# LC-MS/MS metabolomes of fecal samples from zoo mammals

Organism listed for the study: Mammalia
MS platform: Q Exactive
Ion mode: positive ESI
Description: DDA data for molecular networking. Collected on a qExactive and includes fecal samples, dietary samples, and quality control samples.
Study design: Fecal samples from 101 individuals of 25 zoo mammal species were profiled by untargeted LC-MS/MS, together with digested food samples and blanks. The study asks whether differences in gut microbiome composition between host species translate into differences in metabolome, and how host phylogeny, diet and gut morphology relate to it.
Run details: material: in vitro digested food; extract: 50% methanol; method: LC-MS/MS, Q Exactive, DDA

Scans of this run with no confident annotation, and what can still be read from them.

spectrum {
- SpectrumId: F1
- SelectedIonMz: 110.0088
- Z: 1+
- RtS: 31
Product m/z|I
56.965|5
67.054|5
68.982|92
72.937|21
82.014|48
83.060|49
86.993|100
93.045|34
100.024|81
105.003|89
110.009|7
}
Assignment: Likely magnesium adduct ion: MgC3H4NO2+. (p = 0.97)

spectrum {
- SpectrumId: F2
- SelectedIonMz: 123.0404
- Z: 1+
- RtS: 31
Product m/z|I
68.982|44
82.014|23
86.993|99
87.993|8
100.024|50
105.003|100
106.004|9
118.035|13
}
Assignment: Likely magnesium adduct ion: MgC4H7N2O+. A better scan would help confirm this. (p = 0.83)

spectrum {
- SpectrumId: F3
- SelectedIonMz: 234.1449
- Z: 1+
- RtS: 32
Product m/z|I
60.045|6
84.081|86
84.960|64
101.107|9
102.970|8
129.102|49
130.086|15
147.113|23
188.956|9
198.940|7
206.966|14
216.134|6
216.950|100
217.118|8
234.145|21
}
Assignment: Likely formula C9H19N3O4 ([M+H]+, ion C9H20N3O4+).

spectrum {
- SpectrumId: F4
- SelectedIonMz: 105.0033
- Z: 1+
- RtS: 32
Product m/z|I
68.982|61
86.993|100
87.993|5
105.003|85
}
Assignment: Precursor loses H2O to 86.993, 2 H2O to 68.982. No confident formula. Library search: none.

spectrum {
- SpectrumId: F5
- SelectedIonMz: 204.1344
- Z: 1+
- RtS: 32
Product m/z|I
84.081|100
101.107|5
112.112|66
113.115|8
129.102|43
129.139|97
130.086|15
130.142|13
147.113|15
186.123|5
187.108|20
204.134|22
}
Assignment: Likely GK dipeptide, NCCCCC(NC(=O)CN)C(=O)O or a close isomer (C8H17N3O3, [M+H]+). Likely class: Carboxylic acids and derivatives. (p = 0.75).
Chance of each structure for C8H17N3O3 [M+H]+: GK dipeptide, NCCCCC(NC(=O)CN)C(=O)O 0.75 | lysylglycine, NCCCCC(N)C(=O)NCC(=O)O 0.03 | something else 0.22
Fragment ions: 204.134 C8H18N3O3+ (precursor) | 187.108 C8H15N2O3+ | 186.123 C8H16N3O2+ | 147.113 C6H15N2O2+ | 130.086 C6H12NO2+ | 129.139 C7H17N2+ | 129.102 C6H13N2O+ | 112.112 C7H14N+ | 101.107 C5H13N2+ | 84.081 C5H10N+

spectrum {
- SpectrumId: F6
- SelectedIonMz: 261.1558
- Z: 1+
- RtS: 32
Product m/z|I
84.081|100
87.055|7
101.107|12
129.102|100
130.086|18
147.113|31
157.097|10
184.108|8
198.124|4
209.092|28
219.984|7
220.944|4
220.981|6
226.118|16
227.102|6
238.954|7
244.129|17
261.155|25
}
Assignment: Tentatively Asparaginyl-Lysine, NCCCCC(NC(=O)C(N)CC(N)=O)C(=O)O or a related isomer (C10H20N4O4, [M+H]+). (p = 0.63).
Chance of each structure for C10H20N4O4 [M+H]+: Asparaginyl-Lysine, NCCCCC(NC(=O)C(N)CC(N)=O)C(=O)O 0.63 | something else 0.37
Fragment ions: 261.155 C10H21N4O4+ (precursor) | 244.129 C10H18N3O4+ | 226.118 C10H16N3O3+ | 198.124 C9H16N3O2+ | 184.108 C8H14N3O2+ | 157.097 C7H13N2O2+ | 147.113 C6H15N2O2+ | 130.086 C6H12NO2+ | 129.102 C6H13N2O+ | 101.107 C5H13N2+ | 87.055 C3H7N2O+ | 84.081 C5H10N+

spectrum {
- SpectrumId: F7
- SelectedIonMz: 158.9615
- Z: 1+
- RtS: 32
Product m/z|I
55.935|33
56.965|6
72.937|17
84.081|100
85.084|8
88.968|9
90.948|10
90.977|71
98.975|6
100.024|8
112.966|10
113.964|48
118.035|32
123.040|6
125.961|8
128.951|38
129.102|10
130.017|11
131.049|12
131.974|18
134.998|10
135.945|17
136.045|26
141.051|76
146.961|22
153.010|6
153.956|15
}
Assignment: Likely inorganic or metal-containing ion. A better scan would help confirm this. (p = 0.77)

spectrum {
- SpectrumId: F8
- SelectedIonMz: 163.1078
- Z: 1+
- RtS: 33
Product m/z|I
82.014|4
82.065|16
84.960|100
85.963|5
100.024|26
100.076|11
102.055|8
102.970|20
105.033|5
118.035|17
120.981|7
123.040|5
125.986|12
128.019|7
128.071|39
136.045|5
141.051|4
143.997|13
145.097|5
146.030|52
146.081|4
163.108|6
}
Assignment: The ion is C6H15N2O3+. A better scan would help confirm this. Some main peaks are unassigned, so the spectrum may be mixed.

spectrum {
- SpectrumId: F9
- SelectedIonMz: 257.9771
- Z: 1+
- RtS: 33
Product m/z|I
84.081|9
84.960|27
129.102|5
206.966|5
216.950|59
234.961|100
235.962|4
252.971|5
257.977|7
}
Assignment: Likely inorganic or metal-containing ion. (p = 0.80)

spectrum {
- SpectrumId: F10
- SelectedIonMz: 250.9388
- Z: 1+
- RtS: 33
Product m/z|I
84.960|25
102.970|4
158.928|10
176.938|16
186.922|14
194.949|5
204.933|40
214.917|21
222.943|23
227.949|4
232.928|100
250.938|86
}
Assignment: Likely inorganic or metal-containing ion. (p = 0.80)

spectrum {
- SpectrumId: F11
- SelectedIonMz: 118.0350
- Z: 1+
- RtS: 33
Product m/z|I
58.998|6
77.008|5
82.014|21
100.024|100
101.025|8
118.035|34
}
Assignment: Likely magnesium adduct ion: MgC2H8NO3+. (p = 0.90)

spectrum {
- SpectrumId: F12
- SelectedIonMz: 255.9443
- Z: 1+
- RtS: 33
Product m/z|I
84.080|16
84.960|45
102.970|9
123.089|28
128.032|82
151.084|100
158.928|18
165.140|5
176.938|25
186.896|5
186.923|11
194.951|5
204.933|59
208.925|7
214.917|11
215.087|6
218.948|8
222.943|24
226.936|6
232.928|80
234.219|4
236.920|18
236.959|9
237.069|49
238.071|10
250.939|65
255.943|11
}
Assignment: Likely inorganic or metal-containing ion. (p = 0.65)

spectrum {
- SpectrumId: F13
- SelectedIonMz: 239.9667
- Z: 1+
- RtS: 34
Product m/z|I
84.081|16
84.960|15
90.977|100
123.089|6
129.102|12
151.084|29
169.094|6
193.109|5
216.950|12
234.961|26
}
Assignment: Likely inorganic or metal-containing ion. (p = 0.80)

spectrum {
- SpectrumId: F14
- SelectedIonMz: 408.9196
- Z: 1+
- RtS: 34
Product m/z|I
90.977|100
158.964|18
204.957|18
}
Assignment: Likely inorganic or metal-containing ion. (p = 0.80)

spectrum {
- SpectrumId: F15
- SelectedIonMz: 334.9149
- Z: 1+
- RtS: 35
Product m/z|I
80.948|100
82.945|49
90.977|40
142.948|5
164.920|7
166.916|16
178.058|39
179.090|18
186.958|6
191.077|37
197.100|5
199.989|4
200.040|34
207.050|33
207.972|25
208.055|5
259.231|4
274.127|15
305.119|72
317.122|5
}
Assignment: Likely inorganic or metal-containing ion. A better scan would help confirm this. (p = 0.78)

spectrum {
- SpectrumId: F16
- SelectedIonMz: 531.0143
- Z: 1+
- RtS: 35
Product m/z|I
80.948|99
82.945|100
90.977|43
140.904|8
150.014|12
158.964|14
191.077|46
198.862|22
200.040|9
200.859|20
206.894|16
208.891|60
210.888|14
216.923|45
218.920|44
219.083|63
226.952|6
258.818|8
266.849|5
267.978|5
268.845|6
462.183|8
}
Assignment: Likely inorganic or metal-containing ion. (p = 0.80)
